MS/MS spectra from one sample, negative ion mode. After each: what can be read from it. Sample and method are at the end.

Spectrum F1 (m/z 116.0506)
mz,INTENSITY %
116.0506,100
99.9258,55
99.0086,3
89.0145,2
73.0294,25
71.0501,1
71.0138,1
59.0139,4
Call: Formula: undetermined. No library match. Energy setting: 27.5.

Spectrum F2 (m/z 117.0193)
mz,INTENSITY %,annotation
117.0193,24,C4H5O4- precursor
99.0088,10,C4H3O3- (loss of H2O)
74.0329,1,
73.0295,100,C3H5O2- (loss of CO2)
55.0188,1,
Call: Likely Succinic acid, O=C(O)CCC(=O)O (C4H6O4, [M-H]-). (p = 0.73). Energy setting: 27.5.
Chance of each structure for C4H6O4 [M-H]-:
  Succinic acid, O=C(O)CCC(=O)O, p=0.73
  none of these, p=0.27

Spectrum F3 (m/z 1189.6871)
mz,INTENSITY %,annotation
510.2935,1,
509.2886,60,
282.2518,2,
281.2487,100,C18H33O2-
245.0431,1,
227.0325,2,
196.8949,5,
171.0064,1,
152.9959,17,C3H6O5P-
Call: Likely formula C57H107O23P ([M-H]-, ion C57H106O23P-). (p = 0.74). Energy setting: 27.5.
Chance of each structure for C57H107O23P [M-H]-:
  CCCCCCCCCCCCCCCCCC(=O)OCC(COP(=O)(O)OC1C(OC2OC(CO)C(O)C(O)C2O)C(O)C(O)C(O)C1OC1OC(CO)C(O)C(O)C1O)OC(=O)CCCCCCCCCCCCCCCCC, p=0.30
  none of these, p=0.70

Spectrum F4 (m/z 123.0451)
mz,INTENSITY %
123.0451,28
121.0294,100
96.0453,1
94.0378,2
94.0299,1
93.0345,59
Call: Likely formula C7H8O2 ([M-H]-, ion C7H7O2-). Energy setting: 27.5.

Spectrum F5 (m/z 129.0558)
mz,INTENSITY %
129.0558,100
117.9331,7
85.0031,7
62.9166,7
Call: Ion formula probably C6H9O3-. Energy setting: 27.5.

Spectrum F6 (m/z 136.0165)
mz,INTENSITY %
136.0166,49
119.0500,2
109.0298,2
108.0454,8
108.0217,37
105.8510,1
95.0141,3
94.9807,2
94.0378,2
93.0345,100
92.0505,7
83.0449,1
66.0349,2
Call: Precursor loses CO to 108.0217. Formula: undetermined. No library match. Energy setting: 27.5.

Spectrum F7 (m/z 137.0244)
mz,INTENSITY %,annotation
137.0244,25,C7H5O3- precursor
94.0380,4,
93.0345,100,C6H5O- (loss of CO2)
Call: [M-H]- of C7H6O3; best candidate, uncertain: Salicylic acid, O=C(O)c1ccccc1O. (p = 0.52). Energy setting: 27.5.
Chance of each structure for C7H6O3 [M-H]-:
  Salicylic acid, O=C(O)c1ccccc1O, p=0.52
  4-Hydroxybenzoic acid, O=C(O)c1ccc(O)cc1, p=0.18
  O=C(O)C1=CC(=CO)C=C1, p=0.05
  none of these, p=0.25

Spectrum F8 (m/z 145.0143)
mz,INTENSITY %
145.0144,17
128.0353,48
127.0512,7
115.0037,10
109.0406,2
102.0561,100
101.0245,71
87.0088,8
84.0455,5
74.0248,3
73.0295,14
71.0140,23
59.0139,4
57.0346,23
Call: Composition C5H5O5-; not identified further. Energy setting: 27.5.

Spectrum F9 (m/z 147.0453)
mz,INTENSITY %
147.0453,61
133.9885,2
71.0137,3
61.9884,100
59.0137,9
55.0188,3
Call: Ion formula probably C9H7O2-. Some main peaks are unassigned, so the spectrum may be mixed. Energy setting: 27.5.

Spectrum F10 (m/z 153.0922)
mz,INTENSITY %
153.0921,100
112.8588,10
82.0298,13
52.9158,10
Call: Composition C9H13O2-; not identified further. Energy setting: 27.5.

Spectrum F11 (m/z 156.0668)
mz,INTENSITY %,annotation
130.0591,5,
129.0558,100,C6H9O3- (loss of HCN)
101.0607,1,
85.0658,1,
59.0138,4,C2H3O2- (loss of C5H7NO)
Call: Likely formula C7H11NO3 ([M-H]-, ion C7H10NO3-). (p = 0.89). Energy setting: 27.5.

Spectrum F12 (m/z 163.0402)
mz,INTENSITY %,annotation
163.0403,4,C9H7O3- precursor
135.0453,8,C8H7O2- (loss of CO)
119.0500,2,
92.0587,6,
91.0554,100,C7H7- from *Cc1ccccc1
59.0141,1,
Call: Likely Phenylpyruvic acid, O=C(O)C(=O)Cc1ccccc1 (C9H8O3, [M-H]-). Likely class: Benzene and substituted derivatives. (p = 0.72). Energy setting: 27.5.
Chance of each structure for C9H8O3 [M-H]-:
  Phenylpyruvic acid, O=C(O)C(=O)Cc1ccccc1, p=0.72
  none of these, p=0.28

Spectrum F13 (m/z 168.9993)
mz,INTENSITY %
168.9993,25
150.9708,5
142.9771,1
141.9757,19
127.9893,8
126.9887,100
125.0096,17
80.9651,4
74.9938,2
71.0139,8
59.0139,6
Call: Reads as magnesium adduct ion (MgC5H5O5-). (p = 0.58). Energy setting: 27.5.

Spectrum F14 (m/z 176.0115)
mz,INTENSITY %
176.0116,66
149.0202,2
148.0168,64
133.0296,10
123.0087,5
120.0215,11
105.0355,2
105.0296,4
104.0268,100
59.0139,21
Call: Precursor loses CO to 148.0168. By mass alone: 59.0139 C2H3O2-. Formula candidates: C5H7NO4P- (score 0.46, explains 78%). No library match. Energy setting: 27.5.

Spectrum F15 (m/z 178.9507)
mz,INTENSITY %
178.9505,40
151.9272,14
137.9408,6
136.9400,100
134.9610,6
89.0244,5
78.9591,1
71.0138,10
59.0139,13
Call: Reads as inorganic or metal-containing ion. (p = 0.80). Energy setting: 27.5.

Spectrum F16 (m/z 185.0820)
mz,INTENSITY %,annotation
185.0816,5,C9H13O4- precursor
142.0956,6,
142.0664,4,
141.0923,100,C8H13O2- (loss of CO2)
123.0817,12,C8H11O- (loss of CH2O3)
59.0138,3,
Call: Likely formula C9H14O4 ([M-H]-, ion C9H13O4-). (p = 0.86). Energy setting: 27.5.
Chance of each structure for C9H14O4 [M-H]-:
  1,1-Cyclopentanediacetic acid, O=C(O)CC1(CC(=O)O)CCCC1, p=0.08
  Gabapentin Related Compound E, O=C(O)CC1(C(=O)O)CCCCC1, p=0.05
  3-(Carboxymethyl)-2,2-dimethylcyclobutanecarboxylic acid, CC1(C)C(CC(=O)O)CC1C(=O)O, p=0.03
  none of these, p=0.84

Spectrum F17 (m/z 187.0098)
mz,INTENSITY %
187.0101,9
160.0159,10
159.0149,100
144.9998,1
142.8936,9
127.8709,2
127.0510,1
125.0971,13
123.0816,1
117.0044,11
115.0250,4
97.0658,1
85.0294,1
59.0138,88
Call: Precursor loses CO to 159.0149. Formula: undetermined. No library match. Energy setting: 27.5.

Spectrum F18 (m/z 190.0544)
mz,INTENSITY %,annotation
190.0542,28,C7H12NO3S- precursor
173.0090,5,
148.0440,62,C5H10NO2S- (loss of C2H2O)
142.0510,42,C6H8NO3- (loss of CH4S)
130.0591,7,
129.0193,6,
112.0404,11,C5H6NO2- (loss of C2H6OS)
111.0088,100,C5H3O3- (loss of C2H9NS)
98.0612,15,C5H8NO- (loss of C2H4O2S)
87.0087,53,C3H3O3-
85.0295,34,C4H5O2-
84.0455,27,C4H6NO-
59.0140,45,C2H3O2-
57.0347,8,C3H5O-
Call: [M-H]- of C7H13NO3S; best candidate, uncertain: N-acetyl-dl-methionine, CSCCC(NC(C)=O)C(=O)O. This spectrum alone may not be enough to confirm it. (p = 0.67). Energy setting: 27.5.
Chance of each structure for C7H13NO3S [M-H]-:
  N-acetyl-dl-methionine, CSCCC(NC(C)=O)C(=O)O, p=0.67
  none of these, p=0.33

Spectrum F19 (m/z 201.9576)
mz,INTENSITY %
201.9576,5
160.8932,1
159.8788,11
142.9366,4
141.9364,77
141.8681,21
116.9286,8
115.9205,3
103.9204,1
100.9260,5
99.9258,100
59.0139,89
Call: Reads as inorganic or metal-containing ion. (p = 0.80). Energy setting: 27.5.

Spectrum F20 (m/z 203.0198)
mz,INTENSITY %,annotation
203.0199,94,C7H7O7- precursor
141.0193,20,C6H5O4- (loss of CH2O3)
115.0036,9,C4H3O4- (loss of C3H4O3)
113.0246,11,C5H5O3- (loss of C2H2O4)
97.0294,100,C5H5O2-
95.0138,11,C5H3O2-
87.0087,17,C3H3O3-
85.0295,13,C4H5O2-
75.0086,7,C2H3O3-
72.9929,7,C2HO3-
71.0138,53,C3H3O2-
69.0345,77,C4H5O-
59.0139,39,C2H3O2-
57.0345,7,C3H5O-
Call: [M-H]- of C7H8O7; best candidate, uncertain: Daucic acid, O=C(O)C1=CC(O)C(O)C(C(=O)O)O1. (p = 0.62). Energy setting: 27.5.
Chance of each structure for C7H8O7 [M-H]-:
  Daucic acid, O=C(O)C1=CC(O)C(O)C(C(=O)O)O1, p=0.62
  O=C(O)CC(O)C1OC(=O)C(O)=C1O, p=0.04
  none of these, p=0.34

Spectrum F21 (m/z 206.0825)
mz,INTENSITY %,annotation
206.0824,29,C11H12NO3- precursor
192.0066,31,
165.0754,2,
164.0718,38,C9H10NO2- (loss of C2H2O)
164.0116,1,
161.0459,1,
147.0449,7,C9H7O2- (loss of C2H5NO)
147.0298,1,
129.0192,1,
123.0080,1,
91.0554,4,
70.0298,1,
59.0139,14,C2H3O2-
58.0299,100,C2H4NO-
Call: [M-H]- of C11H13NO3; best candidate, uncertain: N-acetylphenylalanine, CC(=O)NC(Cc1ccccc1)C(=O)O. (p = 0.64). Energy setting: 27.5.
Chance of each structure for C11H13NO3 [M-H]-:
  N-acetylphenylalanine, CC(=O)NC(Cc1ccccc1)C(=O)O, p=0.64
  none of these, p=0.36

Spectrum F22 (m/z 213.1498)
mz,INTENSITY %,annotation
213.1497,100,C12H21O3- precursor
211.1336,1,
196.1424,1,
195.1390,16,C12H19O2- (loss of H2O)
183.1389,5,C11H19O2- (loss of CH2O)
182.8255,1,
167.1443,1,C11H19O- (loss of CH2O2)
Call: Likely formula C12H22O3 ([M-H]-, ion C12H21O3-). (p = 0.99). Energy setting: 27.5.

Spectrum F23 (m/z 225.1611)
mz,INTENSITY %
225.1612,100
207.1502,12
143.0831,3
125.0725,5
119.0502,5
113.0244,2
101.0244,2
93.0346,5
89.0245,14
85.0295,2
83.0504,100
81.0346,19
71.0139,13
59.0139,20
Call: Precursor loses H2O to 207.1502. Formula candidates: C12H21N2O2- (score 0.64, explains 63%). The first would be C12H22N2O2 as [M-H]-. Assuming C12H21N2O2-: peaks explained: 207.1502 C12H19N2O-, 125.0725 C6H9N2O-, 119.0502 C8H7O-, 93.0346 C6H5O-, 83.0504 C5H7O-, 81.0346 C5H5O-, 71.0139 C3H3O2-, 59.0139 C2H3O2-. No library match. Energy setting: 27.5.

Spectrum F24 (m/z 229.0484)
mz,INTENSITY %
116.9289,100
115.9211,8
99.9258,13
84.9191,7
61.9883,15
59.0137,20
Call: Reads as inorganic or metal-containing ion. (p = 0.65). Energy setting: 27.5.

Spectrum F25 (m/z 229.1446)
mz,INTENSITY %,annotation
229.1447,100,C12H21O4- precursor
211.1347,9,
209.1183,4,
201.1505,1,
183.1398,1,
171.1031,5,C9H15O3- (loss of C3H6O)
167.1435,3,C11H19O- (loss of CH2O3)
165.1285,1,C11H17O- (loss of CH2O2 + H2O)
155.1439,3,C10H19O- (loss of C2H2O3)
127.1127,6,C8H15O-
125.0972,3,C8H13O-
71.0499,1,C4H7O-
59.0138,2,C2H3O2-
57.0344,2,C3H5O-
Call: Composition C12H21O4-; not identified further. (p = 1.00). Energy setting: 27.5.

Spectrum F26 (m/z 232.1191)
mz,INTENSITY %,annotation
232.1192,19,C10H18NO5- precursor
190.9880,2,
173.0822,2,
160.0978,24,C7H14NO3- (loss of C3H4O2)
123.9465,7,
113.0607,6,C6H9O2-
103.9198,3,
96.9600,1,
88.0404,100,C3H6NO2-
87.9252,5,
85.0659,35,C5H9O-
75.0086,3,
71.0138,10,C3H3O2-
59.0139,32,C2H3O2-
Call: Likely formula C10H19NO5 ([M-H]-, ion C10H18NO5-). (p = 0.99). Energy setting: 27.5.
Chance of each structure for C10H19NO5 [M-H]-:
  CC(C)(CCO)C(O)C(=O)NCCC(=O)O, p=0.24
  CC(O)C(C)(C)C(O)C(=O)NCCC(=O)O, p=0.05
  CCC(C)(CO)C(O)C(=O)NCCC(=O)O (in silico), p=0.05
  none of these, p=0.66

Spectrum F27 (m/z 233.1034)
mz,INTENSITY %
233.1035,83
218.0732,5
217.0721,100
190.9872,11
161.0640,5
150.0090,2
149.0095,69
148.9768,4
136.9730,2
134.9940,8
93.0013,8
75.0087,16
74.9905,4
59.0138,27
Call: By mass alone: 75.0087 C2H3O3-, 59.0138 C2H3O2-. Formula: undetermined. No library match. Energy setting: 27.5.

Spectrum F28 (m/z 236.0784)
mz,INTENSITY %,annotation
194.9816,5,
188.1115,19,C9H18NOS- (loss of OS)
126.1286,1,
116.0539,56,C5H10NS-
87.0090,1,
79.9573,6,
75.0087,1,
63.9624,100,
61.9883,4,
59.0138,5,C2H3O2-
Call: Ion formula probably C9H18NO2S2-. (p = 0.69). Energy setting: 27.5.
Chance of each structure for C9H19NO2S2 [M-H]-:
  CCCCN(CCCC)C(=S)S(=O)O (in silico), p=0.14
  none of these, p=0.86

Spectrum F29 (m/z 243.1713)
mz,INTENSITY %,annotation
243.1714,100,C12H23N2O3- precursor
225.0773,2,
200.1840,1,
199.1818,30,C11H23N2O- (loss of CO2)
182.1556,1,
130.0873,56,C6H12NO2-
129.1033,5,C6H13N2O-
119.0502,2,
114.0924,1,
112.0769,1,
109.0168,2,
82.0661,1,
61.9883,5,
59.0139,4,C2H3O2-
Call: Likely formula C12H24N2O3 ([M-H]-, ion C12H23N2O3-). Likely class: Carboxylic acids and derivatives. (p = 0.98). Energy setting: 27.5.
Chance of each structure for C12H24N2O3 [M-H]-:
  Leucylleucine, CC(C)CC(N)C(=O)NC(CC(C)C)C(=O)O, p=0.30
  H-Leu-Ile-OH, CCC(C)C(NC(=O)C(N)CC(C)C)C(=O)O, p=0.13
  H-Ile-Leu-OH, CCC(C)C(N)C(=O)NC(CC(C)C)C(=O)O, p=0.05
  Isoleucylisoleucine, CCC(C)C(N)C(=O)NC(C(=O)O)C(C)CC, p=0.04
  none of these, p=0.48

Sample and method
Organism listed for the study: Manihot esculenta
Acquired on: Q Exactive
Project: Reference metabolome of Manihot esculenta, several tissues, redundant spectra removed
